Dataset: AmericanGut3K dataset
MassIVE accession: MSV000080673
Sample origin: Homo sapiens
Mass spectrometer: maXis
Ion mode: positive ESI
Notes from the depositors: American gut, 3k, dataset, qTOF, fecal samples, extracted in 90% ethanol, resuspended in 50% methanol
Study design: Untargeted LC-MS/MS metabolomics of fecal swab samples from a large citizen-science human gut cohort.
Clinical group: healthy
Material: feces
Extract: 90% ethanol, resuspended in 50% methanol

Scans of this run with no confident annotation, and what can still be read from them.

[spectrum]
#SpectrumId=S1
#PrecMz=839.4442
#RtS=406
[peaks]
89.0599 = 60 C4H9O2+
133.0897 = 84
147.1170 = 70 C11H15+
227.2000 = 56 C14H27O2+
479.3175 = 71 C24H47O9+
539.3323 = 105 C31H48NaO6+
599.3474 = 63
659.3723 = 123 C35H56NaO10+
719.3963 = 66
779.4221 = 183
780.4273 = 65
836.4564 = 70
837.4605 = 309
839.4408 = 999 C41H68NaO16+ (precursor)
Result: Best ion formula, uncertain: C41H68NaO16+. This scan alone may not settle the call.

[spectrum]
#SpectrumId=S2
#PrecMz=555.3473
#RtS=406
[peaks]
89.0593 = 94 C4H9O2+
133.0848 = 92
227.1987 = 335 C14H27O2+
228.2056 = 49
255.2306 = 375 C16H31O2+
256.2337 = 155
257.2307 = 75
319.2655 = 45
493.3170 = 54
544.3570 = 58
552.2694 = 96
552.8665 = 62
553.3297 = 146
555.3461 = 999 C28H52NaO9+ (precursor)
Result: Best ion formula, uncertain: C28H52NaO9+. This scan alone may not settle the call.
Ranked candidates for C28H52O9 [M+Na]+: CCCCCCCCCC(CC(=O)O)OC(=O)CC(CCCCCCC)OC1OC(C)C(O)C(O)C1O 0.07 | CCCCCCCCCC(CC(=O)OC(CCCCCCC)CC(=O)O)OC1OC(C)C(O)C(O)C1O 0.05 | other 0.88

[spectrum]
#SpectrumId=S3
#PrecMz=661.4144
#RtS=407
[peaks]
89.0599 = 80 C4H9O2+
131.0731 = 30
133.0849 = 142
147.1192 = 41
155.0963 = 28
177.1126 = 78
199.1200 = 30
201.1630 = 30 C15H21+
221.1393 = 56 C10H21O5+
227.1993 = 48 C14H27O2+
605.3607 = 45
658.4763 = 42
659.4202 = 35
661.4123 = 999 C32H62NaO12+ (precursor)
Result: Ion C32H62NaO12+, likely [M+Na]+ of C32H62O12; structure open. This scan alone may not settle the call.
Ranked candidates for C32H62O12 [M+Na]+: CCCCCCCCCCCCCC(=O)OCCOCCOCCOCCOCCOCCOCCOCCOCC(=O)O (in silico) 0.21 | other 0.79

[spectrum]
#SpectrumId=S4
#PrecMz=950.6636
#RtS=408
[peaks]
87.0449 = 29
89.0602 = 76 C4H9O2+
133.0855 = 95
177.1125 = 58
255.2313 = 999 C16H31O2+
256.2357 = 179
257.2398 = 23
933.6412 = 30
950.6635 = 483 C46H96NO18+ (precursor)
Result: Likely CCCCCCCCCCCCCC(=O)OCCOCCOCCOCCOCCOCCOCCOCCOCCOCCOCCOCCOCCOCCOCCOCCO or a close isomer (C46H92O18, [M+NH4]+). Likely class: Fatty Acyls.
Ranked candidates for C46H92O18 [M+NH4]+: CCCCCCCCCCCCCC(=O)OCCOCCOCCOCCOCCOCCOCCOCCOCCOCCOCCOCCOCCOCCOCCOCCO 0.73 | other 0.27

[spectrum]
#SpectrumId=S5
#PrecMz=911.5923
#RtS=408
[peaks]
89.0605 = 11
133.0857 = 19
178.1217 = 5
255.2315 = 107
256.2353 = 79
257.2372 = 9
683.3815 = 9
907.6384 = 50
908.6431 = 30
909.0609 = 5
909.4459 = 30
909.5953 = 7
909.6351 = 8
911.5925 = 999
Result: Likely CCCCCCCCCCCCCC(=O)OCCOCCOCCOCCOCCOCCOCCOCCOCCOCCOCCOCCOCCOCCOCCO or a close isomer (C44H88O17, [M+Na]+).

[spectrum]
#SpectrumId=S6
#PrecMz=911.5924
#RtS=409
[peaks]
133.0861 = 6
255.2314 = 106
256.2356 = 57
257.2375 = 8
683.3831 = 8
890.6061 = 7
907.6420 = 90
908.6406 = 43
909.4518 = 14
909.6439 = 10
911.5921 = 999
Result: Likely CCCCCCCCCCCCCC(=O)OCCOCCOCCOCCOCCOCCOCCOCCOCCOCCOCCOCCOCCOCCOCCO or a close isomer (C44H88O17, [M+Na]+).

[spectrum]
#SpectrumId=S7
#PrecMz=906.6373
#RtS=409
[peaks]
89.0604 = 72 C4H9O2+
133.0860 = 83
177.1125 = 47
255.2317 = 999 C16H31O2+
256.2354 = 153
257.2366 = 25
889.6028 = 34
906.6369 = 494 C44H92NO17+ (precursor)
Result: Likely CCCCCCCCCCCCCC(=O)OCCOCCOCCOCCOCCOCCOCCOCCOCCOCCOCCOCCOCCOCCOCCO or a close isomer (C44H88O17, [M+NH4]+).
Ranked candidates for C44H88O17 [M+NH4]+: CCCCCCCCCCCCCC(=O)OCCOCCOCCOCCOCCOCCOCCOCCOCCOCCOCCOCCOCCOCCOCCO 0.78 | other 0.22

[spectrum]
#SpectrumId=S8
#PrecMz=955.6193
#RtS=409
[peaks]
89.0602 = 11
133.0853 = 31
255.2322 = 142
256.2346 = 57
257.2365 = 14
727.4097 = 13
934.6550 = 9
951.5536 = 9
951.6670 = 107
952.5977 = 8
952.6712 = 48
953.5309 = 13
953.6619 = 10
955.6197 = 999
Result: Composition C46H92NaO18+; not identified further. This ion alone may not settle the call.

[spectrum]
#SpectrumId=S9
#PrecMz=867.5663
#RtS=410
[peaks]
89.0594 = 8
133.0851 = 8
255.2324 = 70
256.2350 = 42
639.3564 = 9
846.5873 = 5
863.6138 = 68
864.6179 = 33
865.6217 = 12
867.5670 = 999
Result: Best ion formula, uncertain: C42H84NaO16+. This ion alone may not settle the call.

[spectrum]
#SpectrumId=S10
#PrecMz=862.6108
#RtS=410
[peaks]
89.0596 = 59 C4H9O2+
133.0854 = 69
177.1128 = 39
255.2319 = 999 C16H31O2+
256.2360 = 152
845.5830 = 27
862.6111 = 465 C42H88NO16+ (precursor)
Result: Likely CCCCCCCCCCCCCC(=O)OCCOCCOCCOCCOCCOCCOCCOCCOCCOCCOCCOCCOCCOCCO or a close isomer (C42H84O16, [M+NH4]+). Likely class: Fatty Acyls.
Ranked candidates for C42H84O16 [M+NH4]+: CCCCCCCCCCCCCC(=O)OCCOCCOCCOCCOCCOCCOCCOCCOCCOCCOCCOCCOCCOCCO 0.78 | other 0.22

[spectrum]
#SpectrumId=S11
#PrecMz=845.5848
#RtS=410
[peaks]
89.0597 = 80 C4H9O2+
133.0860 = 96
177.1124 = 61
221.1369 = 24
255.2315 = 999 C16H31O2+
256.2357 = 150
387.3100 = 25
845.5851 = 217 C42H85O16+ (precursor)
Result: [M+H]+ of C42H84O16; a weak lead is CCCCCCCCCCCCCC(=O)OCCOCCOCCOCCOCCOCCOCCOCCOCCOCCOCCOCCOCCOCCO or something close to it.
Ranked candidates for C42H84O16 [M+H]+: CCCCCCCCCCCCCC(=O)OCCOCCOCCOCCOCCOCCOCCOCCOCCOCCOCCOCCOCCOCCO 0.62 | other 0.38

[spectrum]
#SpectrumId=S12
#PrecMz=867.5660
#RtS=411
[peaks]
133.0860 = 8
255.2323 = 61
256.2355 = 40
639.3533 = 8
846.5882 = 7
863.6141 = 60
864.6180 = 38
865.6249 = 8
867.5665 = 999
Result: Best ion formula, uncertain: C42H84NaO16+. This ion alone may not settle the call.

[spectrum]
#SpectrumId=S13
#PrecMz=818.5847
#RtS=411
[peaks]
89.0595 = 59 C4H9O2+
133.0858 = 83
177.1126 = 25
255.2321 = 999 C16H31O2+
256.2353 = 171
257.2376 = 24
801.5593 = 73 C40H81O15+
802.5632 = 26
818.5850 = 872 C40H84NO15+ (precursor)
Result: Likely CCCCCCCCCCCCCC(=O)OCCOCCOCCOCCOCCOCCOCCOCCOCCOCCOCCOCCOCCO or a close isomer (C40H80O15, [M+NH4]+). Likely class: Fatty Acyls.
Ranked candidates for C40H80O15 [M+NH4]+: CCCCCCCCCCCCCC(=O)OCCOCCOCCOCCOCCOCCOCCOCCOCCOCCOCCOCCOCCO 0.78 | other 0.22

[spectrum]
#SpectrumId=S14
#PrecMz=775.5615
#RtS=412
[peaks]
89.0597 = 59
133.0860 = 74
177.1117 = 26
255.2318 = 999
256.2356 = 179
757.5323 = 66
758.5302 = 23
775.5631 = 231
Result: Best ion formula, uncertain: C39H81O14+. What was isolated is the M+2 isotope of that ion.

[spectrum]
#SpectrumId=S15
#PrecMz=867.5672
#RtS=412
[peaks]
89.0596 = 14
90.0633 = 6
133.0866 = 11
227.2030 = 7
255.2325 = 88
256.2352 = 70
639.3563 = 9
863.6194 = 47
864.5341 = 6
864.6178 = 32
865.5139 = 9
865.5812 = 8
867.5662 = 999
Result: Best ion formula, uncertain: C42H84NaO16+. This ion alone may not settle the call.

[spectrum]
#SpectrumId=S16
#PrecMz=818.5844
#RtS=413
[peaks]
89.0602 = 68 C4H9O2+
133.0853 = 77
177.1099 = 23
255.2320 = 999 C16H31O2+
256.2357 = 154
757.4406 = 21
757.5416 = 44
758.5427 = 20
801.5534 = 29
802.5615 = 24
818.5851 = 523 C40H84NO15+ (precursor)
Result: Likely CCCCCCCCCCCCCC(=O)OCCOCCOCCOCCOCCOCCOCCOCCOCCOCCOCCOCCOCCO or a close isomer (C40H80O15, [M+NH4]+).
Ranked candidates for C40H80O15 [M+NH4]+: CCCCCCCCCCCCCC(=O)OCCOCCOCCOCCOCCOCCOCCOCCOCCOCCOCCOCCOCCO 0.78 | other 0.22

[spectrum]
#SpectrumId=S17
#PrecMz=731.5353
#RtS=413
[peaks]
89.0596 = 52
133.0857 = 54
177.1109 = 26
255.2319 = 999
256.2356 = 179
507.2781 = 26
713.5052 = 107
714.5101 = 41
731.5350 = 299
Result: Best ion formula, uncertain: C37H77O13+. What was isolated is the M+2 isotope of that ion.

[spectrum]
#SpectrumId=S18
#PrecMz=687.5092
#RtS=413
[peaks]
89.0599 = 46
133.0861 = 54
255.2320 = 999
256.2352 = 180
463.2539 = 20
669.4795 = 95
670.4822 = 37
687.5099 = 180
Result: Best ion formula, uncertain: C35H73O12+. Likely class: Organooxygen compounds. What was isolated is the M+2 isotope of that ion.

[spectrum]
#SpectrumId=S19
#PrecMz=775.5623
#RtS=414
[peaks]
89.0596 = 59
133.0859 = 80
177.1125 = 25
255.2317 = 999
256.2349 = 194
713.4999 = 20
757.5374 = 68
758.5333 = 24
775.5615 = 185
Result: By mass alone: 89.0596 C4H9O2+.

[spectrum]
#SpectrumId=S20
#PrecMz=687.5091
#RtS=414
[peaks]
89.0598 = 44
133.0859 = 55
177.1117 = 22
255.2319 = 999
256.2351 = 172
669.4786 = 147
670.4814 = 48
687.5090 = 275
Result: Best ion formula, uncertain: C35H73O12+. What was isolated is the M+2 isotope of that ion.

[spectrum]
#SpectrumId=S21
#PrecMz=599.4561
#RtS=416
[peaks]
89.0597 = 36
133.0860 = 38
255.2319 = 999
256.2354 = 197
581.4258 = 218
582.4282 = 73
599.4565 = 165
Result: Best ion formula, uncertain: C31H65O10+. What was isolated is the M+2 isotope of that ion.

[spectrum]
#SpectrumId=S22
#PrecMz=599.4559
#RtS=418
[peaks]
89.0600 = 45
133.0862 = 41
177.1114 = 24
255.2319 = 999 C16H31O2+
256.2353 = 190
257.2372 = 22
581.4271 = 139
582.4302 = 45
599.4568 = 109 C40H59N2O2+ (precursor)
Result: Best ion formula, uncertain: C40H59N2O2+. The call may need more than this one scan.
Ranked candidates for C20H29NO [2M+H]+: 2-Undecyl-4(1H)-quinolinone, CCCCCCCCCCCc1cc(=O)c2ccccc2[nH]1 0.30 | other 0.70

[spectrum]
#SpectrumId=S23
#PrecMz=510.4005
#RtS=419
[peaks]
89.0593 = 23
133.0856 = 25
255.2320 = 999 C16H31O2+
256.2353 = 184
493.3733 = 157 C26H53O8+
494.3774 = 38
510.4030 = 116 C26H56NO8+ (precursor)
Result: [M+NH4]+ of C26H52O8; a weak lead is CCCCCCCCCCCCCC(=O)OCCOCCOCCOCCOCCOCCO or something close to it. Likely class: Fatty Acyls.
Ranked candidates for C26H52O8 [M+NH4]+: CCCCCCCCCCCCCC(=O)OCCOCCOCCOCCOCCOCCO 0.60 | other 0.40

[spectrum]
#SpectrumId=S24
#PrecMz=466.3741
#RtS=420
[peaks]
133.0861 = 28
255.2318 = 999 C16H31O2+
256.2354 = 173
449.3495 = 90
450.3499 = 24
466.3792 = 28
Result: [M+NH4]+ of C24H48O7; a weak lead is CCCCCCCCCCCCCC(=O)OCCOCCOCCOCCOCCO or something close to it. Likely class: Fatty Acyls.
Ranked candidates for C24H48O7 [M+NH4]+: CCCCCCCCCCCCCC(=O)OCCOCCOCCOCCOCCO 0.67 | other 0.33

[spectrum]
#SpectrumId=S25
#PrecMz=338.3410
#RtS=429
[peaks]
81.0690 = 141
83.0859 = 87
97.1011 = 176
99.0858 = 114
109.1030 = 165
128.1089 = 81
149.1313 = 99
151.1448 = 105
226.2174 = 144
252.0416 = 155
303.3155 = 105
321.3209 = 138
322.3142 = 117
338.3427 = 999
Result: Best ion formula, uncertain: C22H44NO+.

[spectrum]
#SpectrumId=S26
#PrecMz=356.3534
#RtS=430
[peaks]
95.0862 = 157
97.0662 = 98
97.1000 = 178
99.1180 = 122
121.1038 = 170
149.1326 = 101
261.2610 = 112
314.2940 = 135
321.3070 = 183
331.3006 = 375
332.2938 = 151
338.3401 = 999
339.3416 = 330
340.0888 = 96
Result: Best ion formula, uncertain: C22H46NO2+.

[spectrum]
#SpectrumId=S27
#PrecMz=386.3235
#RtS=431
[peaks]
81.0702 = 130 C6H9+
111.1035 = 80
129.0493 = 57
137.0122 = 70
255.2870 = 95
266.2854 = 187 C18H36N+
267.2279 = 77
267.2843 = 60
269.1652 = 92
274.8274 = 67
284.2920 = 125
326.3042 = 999 C20H40NO2+
343.2573 = 67
368.3126 = 125
Result: Composition C22H44NO4+; not identified further. Likely class: Carboxylic acids and derivatives. This scan alone may not settle the call.

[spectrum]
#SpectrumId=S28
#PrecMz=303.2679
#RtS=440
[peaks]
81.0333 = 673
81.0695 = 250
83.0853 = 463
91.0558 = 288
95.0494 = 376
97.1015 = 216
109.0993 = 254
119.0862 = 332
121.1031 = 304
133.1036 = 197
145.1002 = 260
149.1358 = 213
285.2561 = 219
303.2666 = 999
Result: Composition C21H35O+; not identified further.

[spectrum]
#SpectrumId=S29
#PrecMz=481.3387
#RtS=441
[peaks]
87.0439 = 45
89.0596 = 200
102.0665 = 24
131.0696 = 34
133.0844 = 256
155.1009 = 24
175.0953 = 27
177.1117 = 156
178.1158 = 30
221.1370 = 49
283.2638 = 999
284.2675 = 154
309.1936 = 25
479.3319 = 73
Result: By mass alone: 89.0596 C4H9O2+. Ranked ion formulas (unconfirmed): C25H45N4O5+, score 0.08.
